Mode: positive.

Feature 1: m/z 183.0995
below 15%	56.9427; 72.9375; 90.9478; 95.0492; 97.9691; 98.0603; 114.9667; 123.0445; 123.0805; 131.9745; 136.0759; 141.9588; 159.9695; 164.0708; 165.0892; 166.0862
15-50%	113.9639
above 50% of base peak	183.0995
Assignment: Ion formula probably C6H11N6O+. This scan alone may not settle the call. Eluted at 55 s.

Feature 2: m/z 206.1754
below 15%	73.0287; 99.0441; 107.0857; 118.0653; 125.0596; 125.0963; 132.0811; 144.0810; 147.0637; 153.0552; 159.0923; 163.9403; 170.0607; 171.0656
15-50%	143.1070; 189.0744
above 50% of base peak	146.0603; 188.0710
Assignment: The ion is C10H24NO3+. This scan alone may not settle the call. Much of the strong signal is not assigned to this ion. Eluted at 55 s.

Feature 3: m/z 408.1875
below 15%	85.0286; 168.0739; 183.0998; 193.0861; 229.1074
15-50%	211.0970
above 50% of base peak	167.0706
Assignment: Tentatively COc1cc(CC(O)CO)cc(OC)c1OC1OC(CO)C(O)C(O)C1O or a related isomer (C17H26O10, [M+NH4]+). Confidence 0.53. Eluted at 56 s.
Ranked candidates for C17H26O10 [M+NH4]+: COc1cc(CC(O)CO)cc(OC)c1OC1OC(CO)C(O)C(O)C1O 53%; Todatriol glucoside, COc1cc(CC(O)COC2OC(CO)C(O)C(O)C2O)cc(O)c1OC 10%; COc1cc(CC(O)COC2OC(CO)C(O)C(O)C2O)cc(OC)c1O 6%; something else 31%
Peak formulas, by exact mass: 229.1074: C11H17O5+; 211.0970: C11H15O4+; 193.0861: C11H13O3+; 167.0706: C9H11O3+

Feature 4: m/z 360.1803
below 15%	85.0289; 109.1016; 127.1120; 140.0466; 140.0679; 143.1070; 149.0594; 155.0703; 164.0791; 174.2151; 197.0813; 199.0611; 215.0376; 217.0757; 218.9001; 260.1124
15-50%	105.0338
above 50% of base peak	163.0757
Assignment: Tentatively Di(propylene glycol) dibenzoate, CC(COCC(C)OC(=O)c1ccccc1)OC(=O)c1ccccc1 (C20H22O5, [M+NH4]+). Confidence 0.60. Eluted at 56 s.
Ranked candidates for C20H22O5 [M+NH4]+: Di(propylene glycol) dibenzoate, CC(COCC(C)OC(=O)c1ccccc1)OC(=O)c1ccccc1 60%; 2-(2-benzoyloxypropoxy)propyl benzoate, CC(COC(=O)c1ccccc1)OCC(C)OC(=O)c1ccccc1 14%; 2-(1-benzoyloxypropan-2-yloxy)propyl benzoate, CC(COC(=O)c1ccccc1)OC(C)COC(=O)c1ccccc1 6%; 3-(3-benzoyloxypropoxy)propyl benzoate, O=C(OCCCOCCCOC(=O)c1ccccc1)c1ccccc1 4%; something else 16%
Peak formulas, by exact mass: 199.0611: C9H11O5+; 163.0757: C10H11O2+; 155.0703: C8H11O3+; 149.0594: C9H9O2+; 143.1070: C8H15O2+; 105.0338: C7H5O+

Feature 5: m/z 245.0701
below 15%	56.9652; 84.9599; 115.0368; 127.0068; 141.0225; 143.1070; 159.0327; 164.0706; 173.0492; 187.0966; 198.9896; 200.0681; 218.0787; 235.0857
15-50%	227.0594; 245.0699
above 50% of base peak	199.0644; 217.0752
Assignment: Reads as metal adduct ion. Confidence 0.85. Eluted at 56 s.

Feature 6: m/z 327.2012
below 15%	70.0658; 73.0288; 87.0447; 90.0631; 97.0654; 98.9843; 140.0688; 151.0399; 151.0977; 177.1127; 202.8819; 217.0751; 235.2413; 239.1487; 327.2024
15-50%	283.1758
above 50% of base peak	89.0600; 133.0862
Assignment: Tentatively heptaethylene glycol, OCCOCCOCCOCCOCCOCCOCCO (C14H30O8, [M+H]+). Class: Organooxygen compounds. Confidence 0.58. Eluted at 57 s.
Ranked candidates for C14H30O8 [M+H]+: heptaethylene glycol, OCCOCCOCCOCCOCCOCCOCCO 58%; something else 42%
Peak formulas, by exact mass: 327.2024: C14H31O8+ (precursor); 283.1758: C12H27O7+ (C2H4O lost); 177.1127: C8H17O4+; 133.0862: C6H13O3+; 89.0600: C4H9O2+; 73.0288: C3H5O2+

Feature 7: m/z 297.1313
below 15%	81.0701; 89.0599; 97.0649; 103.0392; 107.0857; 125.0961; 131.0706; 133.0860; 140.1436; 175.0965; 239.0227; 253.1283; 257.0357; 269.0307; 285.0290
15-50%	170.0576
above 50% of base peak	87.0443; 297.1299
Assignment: Ion formula probably C13H22NaO6+. This ion alone may not settle the call. Confidence 0.72. Eluted at 57 s.
Peak formulas, by exact mass: 297.1299: C13H22NaO6+ (precursor); 175.0965: C8H15O4+; 170.0576: C8H10O4+•; 133.0860: C6H13O3+; 131.0706: C6H11O3+; 125.0961: C8H13O+; 107.0857: C8H11+; 103.0392: C4H7O3+; 97.0649: C6H9O+; 89.0599: C4H9O2+; 87.0443: C4H7O2+; 81.0701: C6H9+

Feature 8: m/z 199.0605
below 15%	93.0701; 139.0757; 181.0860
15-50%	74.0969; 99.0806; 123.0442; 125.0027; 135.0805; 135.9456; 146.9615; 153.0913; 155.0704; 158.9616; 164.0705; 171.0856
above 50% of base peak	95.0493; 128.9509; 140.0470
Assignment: Tentatively Syringic acid, COc1cc(C(=O)O)cc(OC)c1O or a related isomer (C9H10O5, [M+H]+). Eluted at 58 s.

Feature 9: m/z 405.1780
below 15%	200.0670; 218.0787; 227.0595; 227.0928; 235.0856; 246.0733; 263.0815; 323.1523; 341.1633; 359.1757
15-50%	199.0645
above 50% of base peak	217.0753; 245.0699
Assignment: Ranked ion formulas (unconfirmed): C19H25N4O6+ (score 0.38, explains 89%). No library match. Eluted at 58 s.

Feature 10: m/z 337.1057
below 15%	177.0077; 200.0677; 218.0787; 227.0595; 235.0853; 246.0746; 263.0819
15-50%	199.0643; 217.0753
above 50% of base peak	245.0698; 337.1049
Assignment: Ion formula probably C18H18NaO5+. This scan alone may not settle the call. Much of the strong signal is not assigned to this ion. Eluted at 59 s.

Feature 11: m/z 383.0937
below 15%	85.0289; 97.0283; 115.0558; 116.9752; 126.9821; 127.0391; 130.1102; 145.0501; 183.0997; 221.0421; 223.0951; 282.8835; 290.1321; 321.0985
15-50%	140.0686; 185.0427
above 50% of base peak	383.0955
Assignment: Ion formula probably C15H20NaO10+. Confidence 0.69. Eluted at 59 s.
Peak formulas, by exact mass: 383.0955: C15H20NaO10+ (precursor); 223.0951: C10H16NaO4+; 221.0421: C9H10NaO5+; 185.0427: C6H10NaO5+; 183.0997: C8H16NaO3+; 145.0501: C6H9O4+; 127.0391: C6H7O3+; 97.0283: C5H5O2+; 85.0289: C4H5O2+

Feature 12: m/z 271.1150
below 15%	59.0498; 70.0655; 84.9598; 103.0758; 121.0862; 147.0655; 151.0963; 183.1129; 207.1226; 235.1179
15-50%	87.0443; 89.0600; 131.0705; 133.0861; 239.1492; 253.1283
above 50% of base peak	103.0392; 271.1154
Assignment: Likely magnesium adduct ion: MgC13H20O3Na+. Confidence 0.53. Eluted at 59 s.

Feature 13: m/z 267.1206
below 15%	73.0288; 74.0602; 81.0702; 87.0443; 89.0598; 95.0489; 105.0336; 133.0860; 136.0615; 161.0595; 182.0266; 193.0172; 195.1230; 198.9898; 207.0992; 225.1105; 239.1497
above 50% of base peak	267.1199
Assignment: Ion formula probably C12H20NaO5+. This scan alone may not settle the call. Confidence 0.78. Eluted at 59 s.
Peak formulas, by exact mass: 267.1199: C12H20NaO5+ (precursor); 225.1105: C10H18NaO4+ (C2H2O lost); 207.0992: C10H16NaO3+ (C2H4O2 lost); 195.1230: C8H19O5+ (C4HNa lost); 161.0595: C10H9O2+; 133.0860: C6H13O3+; 105.0336: C7H5O+; 95.0489: C6H7O+; 89.0598: C4H9O2+; 87.0443: C4H7O2+; 81.0702: C6H9+; 73.0288: C3H5O2+

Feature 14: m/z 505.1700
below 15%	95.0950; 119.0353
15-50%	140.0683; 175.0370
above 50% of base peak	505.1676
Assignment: The ion is C23H30NaO11+. This scan alone may not settle the call. Eluted at 60 s.

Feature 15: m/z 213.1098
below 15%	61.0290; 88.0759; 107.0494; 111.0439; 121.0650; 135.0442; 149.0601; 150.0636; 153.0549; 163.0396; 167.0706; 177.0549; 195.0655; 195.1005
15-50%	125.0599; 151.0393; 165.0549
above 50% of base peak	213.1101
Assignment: Ion formula probably C9H18NaO4+. The call may need more than this one scan. Eluted at 60 s.

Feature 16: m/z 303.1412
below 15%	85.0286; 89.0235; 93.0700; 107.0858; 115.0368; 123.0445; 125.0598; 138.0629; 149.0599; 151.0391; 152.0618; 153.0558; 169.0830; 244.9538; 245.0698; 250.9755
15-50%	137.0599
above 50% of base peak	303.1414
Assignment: Ion formula probably C12H24NaO7+. This ion alone may not settle the call. Confidence 0.72. Eluted at 61 s.
Peak formulas, by exact mass: 303.1414: C12H24NaO7+ (precursor); 151.0391: C8H7O3+; 137.0599: C8H9O2+; 89.0235: C3H5O3+

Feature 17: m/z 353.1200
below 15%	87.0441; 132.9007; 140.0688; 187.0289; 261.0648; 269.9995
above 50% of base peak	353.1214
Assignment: The ion is C15H22NaO8+. This scan alone may not settle the call. Eluted at 62 s.

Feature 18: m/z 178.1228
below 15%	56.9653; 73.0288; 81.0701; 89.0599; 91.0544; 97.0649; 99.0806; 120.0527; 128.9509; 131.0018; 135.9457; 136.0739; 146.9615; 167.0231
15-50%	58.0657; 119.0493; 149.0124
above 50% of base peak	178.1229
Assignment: Tentatively trimethyl(phenacyl)azanium, C[N+](C)(C)CC(=O)c1ccccc1 or a related isomer (C11H16NO, [M]+). Confidence 0.51. Eluted at 62 s.
Ranked candidates for C11H16NO [M]+: trimethyl(phenacyl)azanium, C[N+](C)(C)CC(=O)c1ccccc1 50%; something else 50%
Peak formulas, by exact mass: 178.1229: C11H16NO+ (precursor); 119.0493: C8H7O+ (C3H9N lost); 99.0806: C6H11O+ (C5H5N lost); 97.0649: C6H9O+ (C5H7N lost); 91.0544: C7H7+ (C4H9NO lost); 81.0701: C6H9+ (C5H7NO lost); 58.0657: C3H8N+

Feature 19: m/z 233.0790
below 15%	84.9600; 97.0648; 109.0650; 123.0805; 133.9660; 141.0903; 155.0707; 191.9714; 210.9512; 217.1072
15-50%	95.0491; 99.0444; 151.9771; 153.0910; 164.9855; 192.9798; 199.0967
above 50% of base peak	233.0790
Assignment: Ion formula probably C11H14NaO4+. This scan alone may not settle the call. Eluted at 62 s.

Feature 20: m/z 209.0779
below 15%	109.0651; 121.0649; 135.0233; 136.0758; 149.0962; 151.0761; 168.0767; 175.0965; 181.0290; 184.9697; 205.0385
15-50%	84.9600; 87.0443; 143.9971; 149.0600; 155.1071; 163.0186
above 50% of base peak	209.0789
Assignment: Low-mass fragments fit 87.0443 C4H7O2+. No confident formula. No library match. Eluted at 63 s.

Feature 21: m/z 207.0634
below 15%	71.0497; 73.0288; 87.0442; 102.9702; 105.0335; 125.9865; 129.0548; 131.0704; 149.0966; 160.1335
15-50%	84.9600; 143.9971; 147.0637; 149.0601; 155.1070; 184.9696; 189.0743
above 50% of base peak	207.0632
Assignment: Ion formula probably C9H12NaO4+. This ion alone may not settle the call. Eluted at 64 s.

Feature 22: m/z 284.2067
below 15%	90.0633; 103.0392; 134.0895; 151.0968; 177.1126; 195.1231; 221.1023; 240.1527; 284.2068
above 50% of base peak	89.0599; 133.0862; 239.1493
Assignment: Tentatively 3,6,9,12,15-Pentaoxaheptadecan-1-ol, CCOCCOCCOCCOCCOCCO (C12H26O6, [M+NH4]+). Confidence 0.55. Eluted at 64 s.
Ranked candidates for C12H26O6 [M+NH4]+: 3,6,9,12,15-Pentaoxaheptadecan-1-ol, CCOCCOCCOCCOCCOCCO 55%; something else 45%
Peak formulas, by exact mass: 284.2068: C12H30NO6+ (precursor); 239.1493: C10H23O6+ (C2H7N lost); 195.1231: C8H19O5+ (C4H11NO lost); 151.0968: C6H15O4+; 133.0862: C6H13O3+; 103.0392: C4H7O3+; 89.0599: C4H9O2+

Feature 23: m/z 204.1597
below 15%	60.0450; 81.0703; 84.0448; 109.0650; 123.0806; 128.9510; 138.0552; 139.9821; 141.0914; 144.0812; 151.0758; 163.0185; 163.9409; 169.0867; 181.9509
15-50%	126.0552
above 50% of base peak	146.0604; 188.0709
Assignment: Ion formula probably C10H22NO3+. This scan alone may not settle the call. Much of the strong signal is not assigned to this ion. Eluted at 64 s.

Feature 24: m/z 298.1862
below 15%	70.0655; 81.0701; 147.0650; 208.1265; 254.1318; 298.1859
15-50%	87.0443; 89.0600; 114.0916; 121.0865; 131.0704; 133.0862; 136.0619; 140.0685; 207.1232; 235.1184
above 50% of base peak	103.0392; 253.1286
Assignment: Ion formula probably C12H28NO7+. This scan alone may not settle the call. Confidence 0.79. Eluted at 65 s.
Peak formulas, by exact mass: 298.1859: C12H28NO7+ (precursor); 253.1286: C10H21O7+ (C2H7N lost); 235.1184: C10H19O6+ (C2H9NO lost); 207.1232: C9H19O5+ (C3H9NO2 lost); 147.0650: C6H11O4+; 133.0862: C6H13O3+; 131.0704: C6H11O3+; 121.0865: C5H13O3+; 103.0392: C4H7O3+; 89.0600: C4H9O2+; 87.0443: C4H7O2+; 81.0701: C6H9+

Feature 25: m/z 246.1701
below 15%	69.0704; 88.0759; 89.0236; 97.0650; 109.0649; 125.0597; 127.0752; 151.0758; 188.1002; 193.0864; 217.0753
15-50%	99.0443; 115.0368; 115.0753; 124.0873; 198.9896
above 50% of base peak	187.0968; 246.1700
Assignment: C12H24NO4+; most likely C12H24NO4 as [M]+. No structure assigned. Confidence 0.72. Eluted at 65 s.
Ranked candidates for C12H24NO4 [M]+: 2-(6-carboxyhexanoyloxy)ethyl-trimethylazanium, C[N+](C)(C)CCOC(=O)CCCCCC(=O)O (in silico) 12%; something else 88%
Peak formulas, by exact mass: 246.1700: C12H24NO4+ (precursor); 187.0968: C9H15O4+ (C3H9N lost); 151.0758: C9H11O2+ (C3H13NO2 lost); 127.0752: C7H11O2+; 125.0597: C7H9O2+; 115.0753: C6H11O2+; 109.0649: C7H9O+; 99.0443: C5H7O2+; 97.0650: C6H9O+; 89.0236: C3H5O3+; 88.0759: C4H10NO+; 69.0704: C5H9+

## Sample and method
Source: Homo sapiens
MS platform: Q Exactive
Study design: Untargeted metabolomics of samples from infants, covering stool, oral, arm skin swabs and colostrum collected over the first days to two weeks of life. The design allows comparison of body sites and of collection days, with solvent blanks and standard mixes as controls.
Time: day 2
Extract: ethanol-water (9:1)
Material: feces
Method: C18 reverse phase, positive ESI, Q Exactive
Tags: SEED, untargeted metabolomics, fecal
MassIVE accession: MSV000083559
